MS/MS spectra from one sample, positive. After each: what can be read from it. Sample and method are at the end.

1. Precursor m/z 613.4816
tall (> 30 %) at m/z 368.352 613.486 [precursor] 311.294 [C20H39O2+] 123.117 [C9H15+] 102.091 81.070 [C6H9+] 369.355.
medium (5–30 %) at m/z 95.086 [C7H11+] 67.054 [C5H7+] 60.045 109.101 [C8H13+] 145.050 [C6H9O4+] 312.297 93.070 [C7H9+] 121.101 69.070 [C5H9+] 279.232 [C18H31O2+] 135.117 [C10H15+] 107.085 [C8H11+] 161.132 [C12H17+] 147.117 [C11H15+] 133.101 [C10H13+] 83.086 [C6H11+] 119.086 [C9H11+] 79.054 [C6H7+] 84.081 261.221 [C18H29O+] 594.582 149.132 [C11H17+] 105.070 [C8H9+] 282.279 91.054 [C7H7+] 335.258 [C21H35O3+] 145.101 [C11H13+] 300.290 173.132 [C13H17+].
ID: Best ion formula, uncertain: C39H65O5+. A better scan would help confirm this. Confidence 0.71. Observed at 8.1 min.

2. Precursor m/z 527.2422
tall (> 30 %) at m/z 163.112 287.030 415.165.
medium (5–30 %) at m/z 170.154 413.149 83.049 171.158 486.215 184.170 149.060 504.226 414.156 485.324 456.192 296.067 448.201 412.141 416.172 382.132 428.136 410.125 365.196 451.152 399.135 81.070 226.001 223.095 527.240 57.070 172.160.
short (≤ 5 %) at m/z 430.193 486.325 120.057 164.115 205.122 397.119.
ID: Low-mass fragments fit 170.154 C10H20NO+, 163.112 C11H15O+, 83.049 C5H7O+, 81.070 C6H9+, 57.070 C4H9+. Formula candidates: C25H39N2O8S+ (82% of fragment height). Observed at 8.1 min.

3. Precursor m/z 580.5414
tall (> 30 %) at m/z 580.540 [precursor] 184.170 [C11H22NO+].
medium (5–30 %) at m/z 170.154 [C10H20NO+] 60.045 [C2H6NO+] 562.529 180.138 [C11H18NO+].
short (≤ 5 %) at m/z 127.112 [C8H15O+] 185.173 380.352 [C24H46NO2+] 282.279 [C18H36NO+] 300.289 [C18H38NO2+] 563.519 200.165 72.081 57.070 95.086 81.070 109.101 264.269 67.054 198.149 69.070 83.086 454.435 121.101 437.409 171.158 97.101 199.132 123.117 84.081 74.060 58.065 113.096 318.300 119.086.
ID: Best ion formula, uncertain: C35H70N3O3+. Confidence 0.51. Observed at 8.1 min.

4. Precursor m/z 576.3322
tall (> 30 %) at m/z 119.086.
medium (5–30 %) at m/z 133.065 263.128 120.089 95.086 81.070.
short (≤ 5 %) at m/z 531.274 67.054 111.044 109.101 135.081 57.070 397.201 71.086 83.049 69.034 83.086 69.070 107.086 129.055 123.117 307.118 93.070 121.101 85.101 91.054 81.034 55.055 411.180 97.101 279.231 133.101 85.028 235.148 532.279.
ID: Formula candidates: C35H46NO6+ (95% of fragment height). Assuming C35H46NO6+: fragment formulas: 531.274 C33H39O6+, 263.128 C15H19O4+, 133.065 C9H9O+, 119.086 C9H11+, 95.086 C7H11+, 81.070 C6H9+, 67.054 C5H7+. Observed at 8.1 min.

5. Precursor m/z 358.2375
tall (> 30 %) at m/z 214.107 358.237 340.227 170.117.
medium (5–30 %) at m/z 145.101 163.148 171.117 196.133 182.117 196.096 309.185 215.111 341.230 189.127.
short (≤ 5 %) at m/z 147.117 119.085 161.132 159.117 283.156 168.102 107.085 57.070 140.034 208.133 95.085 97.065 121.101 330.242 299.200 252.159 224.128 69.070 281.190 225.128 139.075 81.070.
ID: Precursor loses H2O to 340.227. Low-mass fragments fit 171.117 C13H15+, 170.117 C9H16NO2+, 163.148 C12H19+, 145.101 C11H13+. Observed at 8.2 min.

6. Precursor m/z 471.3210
tall (> 30 %) at m/z 471.321 [precursor] 214.107 [C10H16NO4+].
medium (5–30 %) at m/z 170.118 [C9H16NO2+] 411.300 [C26H39N2O2+ loss of C2H4O2] 196.097 [C10H14NO3+] 340.227 [C22H30NO2+] 358.237 [C22H32NO3+] 412.284 [C26H38NO3+ loss of C2H5NO].
short (≤ 5 %) at m/z 394.274 [C26H36NO2+ loss of C2H7NO2] 217.195 [C16H25+] 196.133 [C11H18NO2+] 215.111 182.118 [C10H16NO2+] 260.201 [C17H26NO+] 161.132 [C12H17+] 429.311 [C26H41N2O3+ loss of C2H2O] 243.174 [C17H23O+] 145.101 [C11H13+] 189.127 370.358 95.086 163.148 119.086 147.117 171.117 81.070 342.242 121.101 225.164 109.101 452.277 341.230 57.070 69.070 384.291 313.300.
ID: Best ion formula, uncertain: C28H43N2O4+. Another ion of the same compound would help confirm this. Confidence 0.77. Observed at 8.2 min.

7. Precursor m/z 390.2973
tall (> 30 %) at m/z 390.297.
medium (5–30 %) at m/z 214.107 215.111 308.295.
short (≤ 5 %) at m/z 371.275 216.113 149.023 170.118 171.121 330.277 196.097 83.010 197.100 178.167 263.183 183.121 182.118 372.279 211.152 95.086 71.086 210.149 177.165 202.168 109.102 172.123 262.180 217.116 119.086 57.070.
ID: Ion formula C22H41NNaO3+; adduct and structure open. Another ion of the same compound would help confirm this. Observed at 8.2 min.

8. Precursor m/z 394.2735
tall (> 30 %) at m/z 182.117 [C10H16NO2+] 394.273 [precursor].
medium (5–30 %) at m/z 213.164 [C16H21+] 225.164 [C17H21+] 143.085 [C11H11+] 170.118 [C9H16NO2+] 183.121.
short (≤ 5 %) at m/z 196.133 [C11H18NO2+] 199.148 [C15H19+] 168.102 [C9H14NO2+] 155.085 126.055 157.101 57.070 265.159 95.085 171.117 112.039 214.167 267.174 110.060 185.132 363.232 337.203 338.211 169.100 100.112 226.167 97.065 128.107 119.085 298.180 324.196 249.164 83.085 173.132.
ID: Best ion formula, uncertain: C26H36NO2+. Confidence 0.64. Observed at 8.2 min.

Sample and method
Organism: Alternaria
MS platform: Q Exactive
Preparation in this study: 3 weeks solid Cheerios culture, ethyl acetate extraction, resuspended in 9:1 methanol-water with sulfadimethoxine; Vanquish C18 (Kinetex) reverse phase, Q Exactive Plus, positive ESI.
Time: 3 weeks
Extract: ethyl acetate
Material: fungal culture extract
Method: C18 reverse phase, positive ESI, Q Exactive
Dataset: Chemical and Genetic Fungal Diversity
Accession: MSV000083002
